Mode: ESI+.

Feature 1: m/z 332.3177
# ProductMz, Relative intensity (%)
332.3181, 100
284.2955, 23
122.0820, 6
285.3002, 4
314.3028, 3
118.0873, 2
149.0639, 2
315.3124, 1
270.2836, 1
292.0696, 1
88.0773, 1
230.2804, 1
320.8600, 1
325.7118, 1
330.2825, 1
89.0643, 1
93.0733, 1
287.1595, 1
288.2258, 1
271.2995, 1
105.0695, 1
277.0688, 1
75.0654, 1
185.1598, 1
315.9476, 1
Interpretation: Likely formula C19H41NO3 ([M+H]+, ion C19H42NO3+). Elutes at 3.7 min.
Chance of each structure for C19H41NO3 [M+H]+: CCCCCCCCCCCCCCC[N+]([O-])(CCO)CCO (in silico), p=0.20; none of these, p=0.80
Fragment ions: 118.0873 C5H12NO2+; 122.0820 C4H12NO3+; 270.2836 C17H36NO+ loss of C2H6O2; 284.2955 C18H38NO+ loss of CH4O2; 332.3181 C19H42NO3+ (precursor)

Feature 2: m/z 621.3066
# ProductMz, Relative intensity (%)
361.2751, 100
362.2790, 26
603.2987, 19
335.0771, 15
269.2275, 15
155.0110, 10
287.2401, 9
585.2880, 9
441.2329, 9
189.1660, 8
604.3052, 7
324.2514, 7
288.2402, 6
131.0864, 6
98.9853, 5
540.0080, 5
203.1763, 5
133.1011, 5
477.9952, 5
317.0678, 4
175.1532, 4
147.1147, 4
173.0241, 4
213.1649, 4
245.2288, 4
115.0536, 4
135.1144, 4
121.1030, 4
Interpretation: Probably LPI 20:4, C29H49O12P, as [M+H]+. Elutes at 3.7 min.
Fragment ions: 98.9853 H4O4P+; 131.0864 C10H11+; 133.1011 C10H13+; 155.0110 C3H8O5P+; 189.1660 C14H21+; 213.1649 C16H21+; 245.2288 C18H29+; 269.2275 C20H29+; 287.2401 C20H31O+; 361.2751 C23H37O3+; 585.2880 C29H46O10P+ loss of 2 H2O; 603.2987 C29H48O11P+ loss of H2O

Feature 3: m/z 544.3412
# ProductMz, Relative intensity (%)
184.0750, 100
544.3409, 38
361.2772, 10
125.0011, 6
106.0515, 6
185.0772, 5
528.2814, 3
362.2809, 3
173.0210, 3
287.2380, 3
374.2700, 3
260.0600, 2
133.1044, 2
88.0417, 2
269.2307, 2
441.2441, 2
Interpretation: Likely formula C28H50NO7P ([M+H]+, ion C28H51NO7P+). Class: Glycerophospholipids. Elutes at 3.7 min.
Fragment ions: 106.0515 C3H8NO3+; 125.0011 C2H6O4P+; 361.2772 C23H37O3+; 544.3409 C28H51NO7P+ (precursor)

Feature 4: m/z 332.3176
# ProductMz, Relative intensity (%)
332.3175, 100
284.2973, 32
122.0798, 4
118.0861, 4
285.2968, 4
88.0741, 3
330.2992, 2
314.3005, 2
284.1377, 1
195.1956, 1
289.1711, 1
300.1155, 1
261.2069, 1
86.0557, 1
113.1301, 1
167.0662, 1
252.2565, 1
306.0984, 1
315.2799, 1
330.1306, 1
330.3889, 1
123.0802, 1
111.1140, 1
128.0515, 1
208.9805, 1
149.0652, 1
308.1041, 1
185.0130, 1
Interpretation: The ion is C19H42NO3+. This scan alone may not settle the call. Elutes at 3.8 min.
Fragment ions: 118.0861 C5H12NO2+; 284.2973 C18H38NO+ loss of CH4O2; 332.3175 C19H42NO3+ (precursor)

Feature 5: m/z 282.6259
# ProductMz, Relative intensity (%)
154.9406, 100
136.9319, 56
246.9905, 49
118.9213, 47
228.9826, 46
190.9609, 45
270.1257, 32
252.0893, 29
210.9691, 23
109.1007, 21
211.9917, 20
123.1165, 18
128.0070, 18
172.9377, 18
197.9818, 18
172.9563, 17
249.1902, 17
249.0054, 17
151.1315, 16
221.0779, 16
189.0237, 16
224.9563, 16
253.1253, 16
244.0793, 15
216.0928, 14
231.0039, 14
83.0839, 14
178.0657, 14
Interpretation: Likely inorganic or metal-containing ion. This scan alone may not settle the call. Elutes at 3.8 min.

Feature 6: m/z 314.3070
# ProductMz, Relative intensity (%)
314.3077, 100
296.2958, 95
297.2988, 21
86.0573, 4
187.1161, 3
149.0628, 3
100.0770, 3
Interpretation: Likely formula C19H39NO2 ([M+H]+, ion C19H40NO2+). This scan alone may not settle the call. Elutes at 3.9 min.
Chance of each structure for C19H39NO2 [M+H]+: 12-hydroxy-N-methyloctadecanamide, CCCCCCC(O)CCCCCCCCCCC(=O)NC, p=0.06; 3-hydroxy-N-methyloctadecanamide, CCCCCCCCCCCCCCCC(O)CC(=O)NC, p=0.04; none of these, p=0.90
Fragment ions: 296.2958 C19H38NO+ loss of H2O; 314.3077 C19H40NO2+ (precursor)

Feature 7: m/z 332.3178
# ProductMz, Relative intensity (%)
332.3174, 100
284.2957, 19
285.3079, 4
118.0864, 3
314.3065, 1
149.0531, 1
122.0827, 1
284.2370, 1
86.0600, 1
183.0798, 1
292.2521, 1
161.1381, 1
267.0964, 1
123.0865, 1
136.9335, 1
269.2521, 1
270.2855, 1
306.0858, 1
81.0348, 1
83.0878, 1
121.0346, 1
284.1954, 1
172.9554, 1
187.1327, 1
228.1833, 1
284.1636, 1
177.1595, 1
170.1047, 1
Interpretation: Ion formula probably C19H42NO3+. Elutes at 3.8 min.
Fragment ions: 86.0600 C4H8NO+; 118.0864 C5H12NO2+; 122.0827 C4H12NO3+; 284.2957 C18H38NO+ loss of CH4O2; 314.3065 C19H40NO2+ loss of H2O; 332.3174 C19H42NO3+ (precursor)

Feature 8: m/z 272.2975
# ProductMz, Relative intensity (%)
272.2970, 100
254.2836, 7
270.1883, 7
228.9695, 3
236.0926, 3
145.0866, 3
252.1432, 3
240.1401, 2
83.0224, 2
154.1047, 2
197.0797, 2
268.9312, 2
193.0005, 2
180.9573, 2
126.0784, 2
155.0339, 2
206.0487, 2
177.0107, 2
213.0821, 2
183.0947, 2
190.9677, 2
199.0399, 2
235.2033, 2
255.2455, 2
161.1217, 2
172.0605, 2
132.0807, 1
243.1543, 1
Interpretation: Ion formula probably C17H38NO+. This scan alone may not settle the call. Elutes at 3.7 min.

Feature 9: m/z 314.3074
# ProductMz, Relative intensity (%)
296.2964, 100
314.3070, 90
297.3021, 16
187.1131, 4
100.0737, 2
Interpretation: Likely formula C19H39NO2 ([M+H]+, ion C19H40NO2+). Elutes at 3.8 min.
Fragment ions: 296.2964 C19H38NO+ loss of H2O; 314.3070 C19H40NO2+ (precursor)

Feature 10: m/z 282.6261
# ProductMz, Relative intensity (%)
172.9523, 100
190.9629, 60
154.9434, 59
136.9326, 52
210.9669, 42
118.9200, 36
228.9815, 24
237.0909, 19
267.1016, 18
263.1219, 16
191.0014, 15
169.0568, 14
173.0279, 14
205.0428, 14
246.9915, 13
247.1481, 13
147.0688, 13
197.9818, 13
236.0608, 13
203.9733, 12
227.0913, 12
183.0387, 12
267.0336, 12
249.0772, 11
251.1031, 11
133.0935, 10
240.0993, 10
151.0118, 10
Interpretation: Likely inorganic or metal-containing ion. This scan alone may not settle the call. Elutes at 3.8 min.

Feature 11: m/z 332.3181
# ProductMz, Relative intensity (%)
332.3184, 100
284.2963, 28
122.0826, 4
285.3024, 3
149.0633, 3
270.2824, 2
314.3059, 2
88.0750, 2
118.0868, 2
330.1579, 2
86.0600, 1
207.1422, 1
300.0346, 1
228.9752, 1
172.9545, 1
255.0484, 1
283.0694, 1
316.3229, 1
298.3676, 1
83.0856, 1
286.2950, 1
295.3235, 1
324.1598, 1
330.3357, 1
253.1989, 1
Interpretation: Likely formula C19H41NO3 ([M+H]+, ion C19H42NO3+). Elutes at 3.7 min.
Chance of each structure for C19H41NO3 [M+H]+: CCCCCCCCCCCCCCC[N+]([O-])(CCO)CCO (in silico), p=0.20; none of these, p=0.80
Fragment ions: 86.0600 C4H8NO+; 88.0750 C4H10NO+; 118.0868 C5H12NO2+; 122.0826 C4H12NO3+; 270.2824 C17H36NO+ loss of C2H6O2; 284.2963 C18H38NO+ loss of CH4O2; 314.3059 C19H40NO2+ loss of H2O; 332.3184 C19H42NO3+ (precursor)

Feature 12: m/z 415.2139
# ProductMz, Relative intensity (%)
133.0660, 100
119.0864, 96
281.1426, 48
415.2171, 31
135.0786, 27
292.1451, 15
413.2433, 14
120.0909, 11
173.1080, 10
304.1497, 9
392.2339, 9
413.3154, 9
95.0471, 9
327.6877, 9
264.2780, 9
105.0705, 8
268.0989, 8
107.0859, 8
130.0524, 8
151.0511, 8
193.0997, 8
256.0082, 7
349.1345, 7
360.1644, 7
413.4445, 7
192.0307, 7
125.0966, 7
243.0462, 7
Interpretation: Likely formula C24H30O6 ([M+H]+, ion C24H31O6+). This scan alone may not settle the call. Elutes at 3.9 min.
Chance of each structure for C24H30O6 [M+H]+: Austinoneol, C=C1C2(C)CC3=C(C)C4(C=CC(=O)OC4(C)C)CCC3(C)C1(C(=O)OC)C(=O)C2O, p=0.11; none of these, p=0.89
Fragment ions: 105.0705 C8H9+; 107.0859 C8H11+; 119.0864 C9H11+; 125.0966 C8H13O+; 133.0660 C9H9O+; 281.1426 C15H21O5+; 415.2171 C24H31O6+ (precursor)

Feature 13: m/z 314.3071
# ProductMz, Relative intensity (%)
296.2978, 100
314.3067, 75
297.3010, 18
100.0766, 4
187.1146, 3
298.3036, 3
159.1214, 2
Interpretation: Likely formula C19H39NO2 ([M+H]+, ion C19H40NO2+). Elutes at 3.8 min.
Fragment ions: 100.0766 C5H10NO+; 296.2978 C19H38NO+ loss of H2O; 314.3067 C19H40NO2+ (precursor)

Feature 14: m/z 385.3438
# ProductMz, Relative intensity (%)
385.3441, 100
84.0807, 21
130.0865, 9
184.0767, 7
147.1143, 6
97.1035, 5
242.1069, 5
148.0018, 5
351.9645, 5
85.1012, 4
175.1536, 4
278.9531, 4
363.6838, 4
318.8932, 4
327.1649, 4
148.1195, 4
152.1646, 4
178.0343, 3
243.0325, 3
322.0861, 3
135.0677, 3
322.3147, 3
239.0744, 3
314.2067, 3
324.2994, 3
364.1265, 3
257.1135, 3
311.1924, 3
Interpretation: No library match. Ranked ion formulas (unconfirmed): C22H45N2O3+ (42% of fragment height). Low-mass fragments fit 97.1035 C7H13+, 85.1012 C6H13+, 84.0807 C5H10N+. Often a marker: 84.0807 (lysine or pipecolate immonium); isomers are possible. Elutes at 3.9 min.

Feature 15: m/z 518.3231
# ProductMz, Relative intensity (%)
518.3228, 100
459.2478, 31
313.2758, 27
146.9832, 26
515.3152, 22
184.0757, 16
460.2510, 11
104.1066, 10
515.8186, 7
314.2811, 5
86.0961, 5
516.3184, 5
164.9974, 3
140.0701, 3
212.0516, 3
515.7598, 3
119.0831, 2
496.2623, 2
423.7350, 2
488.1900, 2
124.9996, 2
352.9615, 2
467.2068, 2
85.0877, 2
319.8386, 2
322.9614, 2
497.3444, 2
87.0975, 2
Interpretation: Probably LPC 16:0, C24H50NO7P, as [M+Na]+. Elutes at 4.0 min.
Fragment ions: 86.0961 C5H12N+; 104.1066 C5H14NO+; 146.9832 C2H5NaO4P+; 313.2758 C19H37O3+; 459.2478 C21H41NaO7P+ loss of C3H9N

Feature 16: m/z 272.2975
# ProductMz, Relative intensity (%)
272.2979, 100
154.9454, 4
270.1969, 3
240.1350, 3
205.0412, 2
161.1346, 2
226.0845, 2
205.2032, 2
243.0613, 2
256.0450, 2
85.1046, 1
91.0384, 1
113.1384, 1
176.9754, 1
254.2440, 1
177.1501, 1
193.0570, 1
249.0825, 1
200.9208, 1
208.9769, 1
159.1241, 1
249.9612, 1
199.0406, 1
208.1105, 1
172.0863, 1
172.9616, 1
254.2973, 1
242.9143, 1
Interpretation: Ion formula probably C17H38NO+. This scan alone may not settle the call. Elutes at 3.7 min.

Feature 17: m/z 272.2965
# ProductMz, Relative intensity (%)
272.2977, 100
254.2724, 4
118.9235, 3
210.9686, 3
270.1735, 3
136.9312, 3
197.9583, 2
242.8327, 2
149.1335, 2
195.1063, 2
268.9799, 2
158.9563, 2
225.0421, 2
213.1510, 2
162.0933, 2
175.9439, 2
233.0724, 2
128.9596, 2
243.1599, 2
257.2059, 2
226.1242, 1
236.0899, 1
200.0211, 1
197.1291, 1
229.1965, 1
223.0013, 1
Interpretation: Ion formula probably C17H38NO+. This scan alone may not settle the call. Elutes at 3.8 min.

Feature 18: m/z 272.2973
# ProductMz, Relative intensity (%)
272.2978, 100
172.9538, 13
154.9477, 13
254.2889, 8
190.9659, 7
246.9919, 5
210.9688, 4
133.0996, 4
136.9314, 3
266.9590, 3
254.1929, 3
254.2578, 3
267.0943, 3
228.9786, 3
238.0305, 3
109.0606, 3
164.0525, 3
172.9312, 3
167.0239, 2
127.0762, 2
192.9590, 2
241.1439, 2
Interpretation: Ion formula probably C17H38NO+. This scan alone may not settle the call. Elutes at 3.8 min.

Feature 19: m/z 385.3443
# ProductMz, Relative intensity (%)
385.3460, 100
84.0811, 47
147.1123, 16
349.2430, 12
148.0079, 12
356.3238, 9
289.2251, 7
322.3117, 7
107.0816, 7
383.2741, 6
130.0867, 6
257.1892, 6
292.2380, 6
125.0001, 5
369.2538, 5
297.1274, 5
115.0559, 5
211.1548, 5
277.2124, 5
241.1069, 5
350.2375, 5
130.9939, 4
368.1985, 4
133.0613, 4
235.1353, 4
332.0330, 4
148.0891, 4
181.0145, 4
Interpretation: Tentatively Lys-C16:0, CCCCCCCCCCCCCCCC(=O)NC(CCCCN)C(=O)O or a related isomer (C22H44N2O3, [M+H]+). Class: Carboxylic acids and derivatives. Elutes at 3.9 min.
Chance of each structure for C22H44N2O3 [M+H]+: Lys-C16:0, CCCCCCCCCCCCCCCC(=O)NC(CCCCN)C(=O)O, p=0.21; 2-amino-6-(hexadecanoylamino)hexanoic acid, CCCCCCCCCCCCCCCC(=O)NCCCCC(N)C(=O)O, p=0.06; none of these, p=0.73
Fragment ions: 84.0811 C5H10N+; 107.0816 C3H11N2O2+; 115.0559 C9H7+; 130.0867 C6H12NO2+; 133.0613 C4H9N2O3+; 147.1123 C6H15N2O2+; 257.1892 C13H25N2O3+; 322.3117 C21H40NO+ loss of CH5NO2; 385.3460 C22H45N2O3+ (precursor)

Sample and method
Instrument: maXis
Run type: pooled QC
Title: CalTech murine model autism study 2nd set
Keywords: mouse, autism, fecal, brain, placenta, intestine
